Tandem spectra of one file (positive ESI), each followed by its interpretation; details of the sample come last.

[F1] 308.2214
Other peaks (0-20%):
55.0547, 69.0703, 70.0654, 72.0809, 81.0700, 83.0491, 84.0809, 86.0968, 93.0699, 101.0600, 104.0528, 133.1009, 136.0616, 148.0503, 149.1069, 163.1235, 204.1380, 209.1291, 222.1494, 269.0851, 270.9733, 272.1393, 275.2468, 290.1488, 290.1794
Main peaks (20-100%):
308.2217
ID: The ion is C18H30NO3+. This scan alone may not settle the call. Observed at 2.8 min.

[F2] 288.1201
Other peaks (0-20%):
69.0698 [C5H9+], 70.0652 [C4H8N+], 81.0698 [C6H9+], 84.0805 [C5H10N+], 86.0967 [C5H12N+], 91.0544 [C7H7+], 97.0648 [C6H9O+], 122.0581 [C5H9NNaO+], 150.0919 [C9H12NO+], 188.0690 [C9H11NNaO2+], 190.0973, 222.8593, 224.1645, 227.0096, 242.1763
Main peaks (20-100%):
288.1200 [precursor]
ID: Best ion formula, uncertain: C14H19NNaO4+. Confidence 0.76. Observed at 2.8 min.
Structure candidates for C14H19NO4 [M+Na]+, most likely first: O=C(O)CCCCCN1C(=O)C2CC=CCC2C1=O (10%); none of these (90%)

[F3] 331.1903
Other peaks (0-20%):
70.0655 [C4H8N+], 72.0811 [C4H10N+], 116.1070, 130.0858, 133.1338, 267.1754, 268.1885, 295.1678
Main peaks (20-100%):
84.0808 [C5H10N+], 86.0966 [C5H12N+]
ID: Tentatively Intoplicine, Cc1cnc(NCCCN(C)C)c2c1[nH]c1ccc3cc(O)ccc3c12 (C21H24N4O, [M+H-H2O]+). Confidence 0.64. Observed at 2.8 min.
Structure candidates for C21H24N4O [M+H-H2O]+, most likely first: Intoplicine, Cc1cnc(NCCCN(C)C)c2c1[nH]c1ccc3cc(O)ccc3c12 (64%); none of these (36%)

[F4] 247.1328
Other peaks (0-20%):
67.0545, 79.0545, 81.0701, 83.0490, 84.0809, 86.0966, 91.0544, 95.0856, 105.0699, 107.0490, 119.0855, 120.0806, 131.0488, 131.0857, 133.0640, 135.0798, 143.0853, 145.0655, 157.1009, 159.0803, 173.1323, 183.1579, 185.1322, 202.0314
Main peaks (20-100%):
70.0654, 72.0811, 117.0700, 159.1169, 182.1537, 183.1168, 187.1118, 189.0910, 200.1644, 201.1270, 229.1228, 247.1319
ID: Mass differences fit H2O to 229.1228, CH2O2 to 201.1270, C2H4O2 to 187.1118, CH2O2 + H2O to 183.1168. Fragments with one fitting formula: 173.1323 C13H17+, 159.1169 C12H15+, 157.1009 C12H13+, 143.0853 C11H11+, 131.0857 C10H11+, 119.0855 C9H11+, 117.0700 C9H9+, 107.0490 C7H7O+, 105.0699 C8H9+, 95.0856 C7H11+, 91.0544 C7H7+, 86.0966 C5H12N+, 84.0809 C5H10N+, 83.0490 C5H7O+, 81.0701 C6H9+, 79.0545 C6H7+, 72.0811 C4H10N+, 70.0654 C4H8N+, 67.0545 C5H7+. Often a marker: 70.0654 (proline immonium); isomers are possible. Observed at 2.8 min.

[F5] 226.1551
Other peaks (0-20%):
70.0654 [C4H8N+], 84.0810 [C5H10N+], 93.0700 [C7H9+], 95.0490 [C6H7O+], 95.0856 [C7H11+], 121.1010 [C9H13+], 135.1172 [C10H15+], 153.0196, 171.0293, 179.1682, 180.1019 [C10H14NO2+], 205.9617, 208.0968, 209.0807, 213.1173, 218.9946, 221.0152
Main peaks (20-100%):
84.0557 [C3H6N3+], 86.0966 [C5H12N+], 226.1560 [precursor]
ID: Likely formula C11H19N3O2 ([M+H]+, ion C11H20N3O2+). This scan alone may not settle the call. Confidence 0.78. Observed at 2.8 min.
Structure candidates for C11H19N3O2 [M+H]+, most likely first: CC(C)=CCCC(C(=O)O)C1CNC(N)=N1 (13%); CC1CCCC(C2CNC(N)=N2)C(=O)OC1 (3%); none of these (84%)

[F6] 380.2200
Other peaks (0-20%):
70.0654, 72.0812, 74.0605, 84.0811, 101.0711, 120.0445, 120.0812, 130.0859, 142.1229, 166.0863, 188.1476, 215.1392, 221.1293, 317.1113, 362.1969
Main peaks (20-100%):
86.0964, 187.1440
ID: Candidate ion formulas, none certain: C16H34N3O5S+ (score 0.17, explains 83%). Fragments with one fitting formula: 120.0812 C8H10N+, 101.0711 C4H9N2O+, 86.0964 C5H12N+, 84.0811 C5H10N+, 70.0654 C4H8N+. Often a marker: 86.0964 (leucine or isoleucine immonium); isomers are possible. Observed at 2.9 min.

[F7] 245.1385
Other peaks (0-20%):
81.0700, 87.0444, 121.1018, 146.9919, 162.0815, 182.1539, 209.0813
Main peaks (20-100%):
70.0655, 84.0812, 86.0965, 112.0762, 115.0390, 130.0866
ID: Fragments with one fitting formula: 115.0390 C5H7O3+, 112.0762 C6H10NO+, 87.0444 C4H7O2+, 86.0965 C5H12N+, 84.0812 C5H10N+, 81.0700 C6H9+, 70.0655 C4H8N+. Often a marker: 86.0965 (leucine or isoleucine immonium), 84.0812 (lysine or pipecolate immonium), 70.0655 (proline immonium); isomers are possible. Observed at 2.9 min.

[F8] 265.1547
Other peaks (0-20%):
55.0547, 69.0701, 70.0653 [C4H8N+], 74.9193, 81.0699, 84.0808 [C5H10N+], 95.0854 [C7H11+], 107.0491 [C7H7O+], 109.1007 [C8H13+], 113.0598, 118.0318, 118.0862 [C5H12NO2+], 120.0806 [C8H10N+], 121.1009 [C9H13+], 122.0709, 138.0915 [C8H12NO+], 145.1013 [C11H13+], 147.0444 [C9H7O2+], 147.0804 [C10H11O+], 166.0858 [C9H12NO2+], 173.1333 [C13H17+], 178.1238, 201.1266, 204.1747, 219.1390, 229.1208, 247.1328
Main peaks (20-100%):
72.0811 [C4H10N+], 100.0757 [C5H10NO+], 139.0500 [C6H7N2O2+], 146.0631, 265.1555 [precursor]
ID: Likely formula C14H20N2O3 ([M+H]+, ion C14H21N2O3+). Confidence 0.70. Observed at 2.9 min.

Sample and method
Species: Mus musculus
Instrument: Q Exactive
This injection: strain: C57BL/6N; material: stool; time: necropsy; treatment: BBS (control); latitude and longitude as deposited: 42.06 N, 87.67 W; sleep: sleep deprivation; method: C18 reverse phase, positive mode, Q Exactive; extract: methanol-water (1:1)
Study: ONR Primary - Stool
Tags: sleep, GNPS, ONR, Stool, Metabolomics
Accession: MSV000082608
